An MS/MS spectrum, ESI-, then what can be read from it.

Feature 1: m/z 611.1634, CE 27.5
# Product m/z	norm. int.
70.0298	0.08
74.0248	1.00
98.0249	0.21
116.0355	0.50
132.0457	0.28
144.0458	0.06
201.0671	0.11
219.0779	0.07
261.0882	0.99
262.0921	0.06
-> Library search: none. No formula scored well. Small ions: 116.0355 C4H6NO3-, 98.0249 C4H4NO2-, 74.0248 C2H4NO2-, 70.0298 C3H4NO-. Often a marker: 74.0248 (glycinate); isomers are possible.

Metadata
Source given for the study: Persicaria chinensis
Instrument: Q Exactive
Project: Reference metabolome of Persicaria chinensis, several tissues, redundant spectra removed
